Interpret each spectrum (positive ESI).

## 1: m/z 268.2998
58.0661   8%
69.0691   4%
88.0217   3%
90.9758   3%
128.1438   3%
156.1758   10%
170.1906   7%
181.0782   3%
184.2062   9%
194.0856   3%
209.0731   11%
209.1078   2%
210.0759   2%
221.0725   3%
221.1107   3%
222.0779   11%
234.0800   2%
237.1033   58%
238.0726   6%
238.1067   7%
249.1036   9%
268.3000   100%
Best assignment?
Tentative composition C18H38N+. Retention time: 35.3 min.

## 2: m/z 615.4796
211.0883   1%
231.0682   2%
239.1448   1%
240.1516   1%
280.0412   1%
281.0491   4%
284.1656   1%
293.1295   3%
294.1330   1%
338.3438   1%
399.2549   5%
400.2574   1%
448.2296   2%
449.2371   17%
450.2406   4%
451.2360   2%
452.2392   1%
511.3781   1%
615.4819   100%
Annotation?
Composition C33H68NaO8+; not identified further. Another ion of the same compound would help confirm this. Retention time: 35.6 min.

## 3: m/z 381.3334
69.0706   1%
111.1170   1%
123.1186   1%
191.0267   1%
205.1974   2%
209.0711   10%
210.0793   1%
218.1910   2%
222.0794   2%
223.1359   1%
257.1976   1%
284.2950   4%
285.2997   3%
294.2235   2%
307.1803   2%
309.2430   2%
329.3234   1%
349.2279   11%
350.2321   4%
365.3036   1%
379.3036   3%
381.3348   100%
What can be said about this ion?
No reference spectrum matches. No formula scored well. Fragments with one fitting formula: 111.1170 C8H15+, 69.0706 C5H9+. Retention time: 36.0 min.

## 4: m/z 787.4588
71.0855   2% C5H11+
73.0642   2% C4H9O+
85.1012   2% C6H13+
89.0598   4%
117.0907   2% C6H13O2+
133.0870   1%
181.1237   2% C11H17O2+
185.1179   2% C10H17O3+
186.1228   1%
199.1333   6% C11H19O3+
200.1369   2%
215.2013   2% C13H27O2+
229.2173   1% C14H29O2+
259.2271   2% C15H31O3+
273.2444   2% C16H33O3+
383.2455   2% C21H35O6+
384.2490   2%
385.2514   1%
388.3002   2% C25H40O3+•
405.2245   1%
653.4739   1% C39H66NaO6+ (loss of C3H2O6)
787.4625   100% precursor
What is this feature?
[M+Na]+ of C42H68O12; probably Dinactin, CCC1CC2CCC(O2)C(C)C(=O)OC(C)CC2CCC(O2)C(C)C(=O)OC(CC)CC2CCC(O2)C(C)C(=O)OC(C)CC2CCC(O2)C(C)C(=O)O1 or a near isomer. Class: Macrolides and analogues. Retention time: 35.4 min.
Chance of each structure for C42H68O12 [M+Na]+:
  Dinactin, CCC1CC2CCC(O2)C(C)C(=O)OC(C)CC2CCC(O2)C(C)C(=O)OC(CC)CC2CCC(O2)C(C)C(=O)OC(C)CC2CCC(O2)C(C)C(=O)O1 38%
  other 62%

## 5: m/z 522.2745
89.0599   5%
101.0704   3%
197.0717   6% C12H9N2O+
209.0715   3%
210.8724   3%
221.0711   3%
230.1568   5%
252.1262   4%
267.1754   4%
280.2982   3%
304.9863   3%
308.2017   18% C21H26NO+
326.2135   5% C21H28NO2+ (loss of C12H8N2O)
339.1385   3%
367.1318   3%
476.2694   6% C32H34N3O+ (loss of CH2O2)
477.2744   3%
504.2653   100% C33H34N3O2+ (loss of H2O)
505.2691   41%
506.2731   8%
520.4894   9%
522.2760   38% precursor
Best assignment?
Tentative composition C33H36N3O3+. Retention time: 35.7 min.

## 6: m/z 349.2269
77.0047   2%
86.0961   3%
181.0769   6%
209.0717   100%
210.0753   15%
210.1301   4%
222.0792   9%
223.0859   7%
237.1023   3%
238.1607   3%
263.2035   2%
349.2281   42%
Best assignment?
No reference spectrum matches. Ranked ion formulas (unconfirmed): C23H29N2O+ 0.80. The first would be C23H28N2O as [M+H]+. Assuming C23H29N2O+: assigned ions: 223.0859 C14H11N2O+, 209.0717 C13H9N2O+, 181.0769 C12H9N2+. Retention time: 36.2 min.

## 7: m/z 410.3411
186.0921   5% C12H12NO+
296.2022   13% C20H26NO+ (loss of C8H18)
297.2054   4%
298.2174   100% C20H28NO+ (loss of C8H16)
299.2209   22%
300.2236   2%
322.2538   6% C23H32N+ (loss of C5H12O)
338.2492   12% C23H32NO+ (loss of C5H12)
339.2525   3%
410.3430   33% precursor
What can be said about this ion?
Tentative composition C28H44NO+. Retention time: 36.0 min.

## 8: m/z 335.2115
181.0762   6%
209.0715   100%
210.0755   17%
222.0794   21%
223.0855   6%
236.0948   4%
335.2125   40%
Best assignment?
Probably not a sample metabolite as such: calcium adduct ion, CaC18H33NO2+. Retention time: 34.8 min.

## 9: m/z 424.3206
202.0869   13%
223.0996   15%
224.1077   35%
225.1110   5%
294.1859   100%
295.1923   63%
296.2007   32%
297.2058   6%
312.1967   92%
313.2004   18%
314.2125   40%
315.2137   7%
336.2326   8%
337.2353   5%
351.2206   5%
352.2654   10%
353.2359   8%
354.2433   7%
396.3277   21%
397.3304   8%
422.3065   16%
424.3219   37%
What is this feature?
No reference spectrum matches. Ranked ion formulas (unconfirmed): C28H42NO2+ 0.65. Assuming C28H42NO2+: peaks explained: 396.3277 C27H42NO+, 354.2433 C23H32NO2+, 352.2654 C24H34NO+, 336.2326 C23H30NO+, 314.2125 C20H28NO2+, 312.1967 C20H26NO2+, 296.2007 C20H26NO+, 294.1859 C20H24NO+, 224.1077 C15H14NO+, 202.0869 C12H12NO2+. Precursor loses CO to 396.3277. Retention time: 36.0 min.

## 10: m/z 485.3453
101.0713   6%
240.1525   21%
241.1569   5%
267.1759   100% C14H28NaOS+
268.1788   16%
315.1614   5%
317.1584   26% C14H30NaO2S2+ (loss of C12H24)
318.1629   4%
380.4265   9%
409.0859   13%
410.0899   5%
411.0846   7%
419.3158   5%
451.1331   36%
451.2729   9%
452.1364   12%
452.2792   6%
453.1307   12%
454.1321   7%
483.3484   11%
483.4030   19%
485.3476   9% precursor
Annotation?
Tentative composition C26H54NaO2S2+. This scan alone may not settle the call. Retention time: 35.7 min.
Chance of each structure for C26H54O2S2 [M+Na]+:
  CCCCCCCCCCCCS(=O)CCS(=O)CCCCCCCCCCCC (in silico) 11%
  other 89%

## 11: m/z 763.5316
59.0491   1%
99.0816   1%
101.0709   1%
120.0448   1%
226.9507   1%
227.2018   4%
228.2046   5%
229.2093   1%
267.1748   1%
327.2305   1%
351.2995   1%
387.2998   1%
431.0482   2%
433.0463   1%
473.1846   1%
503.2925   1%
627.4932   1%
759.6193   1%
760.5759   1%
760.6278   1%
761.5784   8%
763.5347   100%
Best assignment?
Composition C42H76NaO10+; not identified further. Another ion of the same compound would help confirm this. Retention time: 35.7 min.

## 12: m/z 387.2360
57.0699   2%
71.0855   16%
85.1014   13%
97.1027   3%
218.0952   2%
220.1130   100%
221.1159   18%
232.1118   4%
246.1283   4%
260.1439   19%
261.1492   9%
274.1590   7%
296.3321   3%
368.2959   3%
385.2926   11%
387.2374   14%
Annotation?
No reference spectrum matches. No formula scored well. Fragments with one fitting formula: 85.1014 C6H13+, 71.0855 C5H11+. Retention time: 35.2 min.

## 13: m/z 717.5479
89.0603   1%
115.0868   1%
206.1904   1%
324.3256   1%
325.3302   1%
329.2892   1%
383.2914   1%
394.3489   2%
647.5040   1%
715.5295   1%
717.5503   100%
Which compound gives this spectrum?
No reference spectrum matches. No formula scored well. Fragments with one fitting formula: 115.0868 C5H11N2O+, 89.0603 C4H9O2+. Retention time: 36.1 min.

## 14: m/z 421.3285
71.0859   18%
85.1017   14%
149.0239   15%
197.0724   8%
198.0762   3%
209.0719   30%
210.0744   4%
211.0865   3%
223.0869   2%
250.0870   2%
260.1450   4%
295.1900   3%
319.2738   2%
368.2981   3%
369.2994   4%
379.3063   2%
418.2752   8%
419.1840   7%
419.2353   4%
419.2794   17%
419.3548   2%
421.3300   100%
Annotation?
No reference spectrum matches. No formula scored well. Fragments with one fitting formula: 85.1017 C6H13+, 71.0859 C5H11+. Retention time: 35.1 min.

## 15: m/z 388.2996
57.0697   2% C4H9+
71.0855   12% C5H11+
85.1012   9% C6H13+
91.0548   1%
134.0963   1%
209.0719   3%
218.0986   1%
220.1127   44% C16H14N+ (loss of C12H24)
221.1156   9%
222.0807   1%
222.1184   1%
232.1126   1%
246.1294   2% C18H16N+ (loss of C10H22)
260.1447   8% C19H18N+ (loss of C9H20)
261.1498   3%
274.1601   3% C20H20N+ (loss of C8H18)
275.1649   2%
296.3330   1%
386.2922   2%
388.3012   100% precursor
Which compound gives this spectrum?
Likely formula C28H37N ([M+H]+, ion C28H38N+). Retention time: 35.2 min.

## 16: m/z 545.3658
101.0718   2%
209.0718   3%
211.0872   2%
237.0219   2%
327.1977   9% C16H32NaO3S+
376.1722   16%
377.1798   100% C16H34NaO4S2+ (loss of C12H24)
378.1826   20%
379.1772   10%
405.2116   4% C18H38NaO4S2+ (loss of C10H20)
545.3687   70% precursor
Best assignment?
Tentative composition C28H58NaO4S2+. Retention time: 35.4 min.

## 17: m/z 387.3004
69.0701   4% C5H9+
71.0857   30% C5H11+
85.1012   3%
91.0541   5% C7H7+
97.1023   2%
145.0397   10% C8H5N2O+
146.0238   4%
147.0552   3%
163.0506   100% C8H7N2O2+
164.0536   9%
209.0712   4%
220.1129   17%
221.1166   3%
232.1123   2%
257.1641   8% C16H21N2O+ (loss of C8H18O)
260.1429   3%
275.1752   38% C16H23N2O2+ (loss of C8H16)
276.1794   8%
296.3307   2%
385.2570   24%
385.2934   24%
387.3019   44% precursor
What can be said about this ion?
Tentative composition C24H39N2O2+. Retention time: 35.7 min.

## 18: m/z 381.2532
181.0766   5% C12H9N2+
209.0716   93% C13H9N2O+ (loss of C11H24O)
210.0752   13%
222.0795   36% C14H10N2O+•
223.0849   8%
236.0953   4%
349.2283   100% C23H29N2O+ (loss of CH4O)
350.2317   27%
351.2346   3%
Identity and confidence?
Likely formula C24H32N2O2 ([M+H]+, ion C24H33N2O2+). Retention time: 36.2 min.

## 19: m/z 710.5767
73.0649   53% C4H9O+
74.0683   2%
117.0912   41% C6H13O2+
118.0946   3%
145.1229   4%
189.1490   100% C10H21O3+
190.1523   13%
707.1710   4%
708.1719   5%
Identity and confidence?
Tentative composition C38H80NO10+. Retention time: 34.9 min.

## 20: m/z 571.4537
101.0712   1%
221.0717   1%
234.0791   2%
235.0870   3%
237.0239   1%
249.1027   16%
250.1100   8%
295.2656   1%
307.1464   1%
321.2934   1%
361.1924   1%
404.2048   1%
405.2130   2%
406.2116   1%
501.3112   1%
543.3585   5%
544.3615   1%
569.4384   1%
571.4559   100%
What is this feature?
Tentative composition C31H64NaO7+. Another ion of the same compound would help confirm this. Retention time: 35.7 min.

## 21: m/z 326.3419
240.2698   2%
284.2956   100% C18H38NO+ (loss of C3H6)
285.2989   20%
326.3427   69% precursor
Which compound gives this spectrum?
Likely formula C21H43NO ([M+H]+, ion C21H44NO+). Class: Fatty Acyls. Retention time: 35.1 min.
Chance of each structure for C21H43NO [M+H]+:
  N-propan-2-yloctadecanamide, CCCCCCCCCCCCCCCCCC(=O)NC(C)C 43%
  other 57%

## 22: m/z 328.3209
58.0649   26% C3H8N+
69.0700   9% C5H9+
71.0860   3%
83.0855   4%
128.1441   9% C8H18N+
142.1597   28% C9H20N+ (loss of C11H22O2)
143.1634   4%
156.1750   17% C10H22N+ (loss of C10H20O2)
157.1793   3%
170.1910   7% C11H24N+ (loss of C9H18O2)
184.2069   11% C12H26N+ (loss of C8H16O2)
240.2695   33% C16H34N+ (loss of C4H8O2)
241.2732   7%
268.3007   100% C18H38N+ (loss of C2H4O2)
269.3045   22%
284.2959   11% C18H38NO+ (loss of C2H4O)
326.3430   8%
326.3794   11%
Which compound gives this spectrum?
Likely formula C20H41NO2 ([M+H]+, ion C20H42NO2+). Retention time: 35.2 min.

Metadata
Organism: Pseudomonas aurantiaca
Acquired on: maXis
Preparation in this study: Cultures grown in DMBgly, KsB, MM9 or R4 media; extracts analysed by LC-MS/MS on a maXis qTOF.
Strain: PB-St2
Title: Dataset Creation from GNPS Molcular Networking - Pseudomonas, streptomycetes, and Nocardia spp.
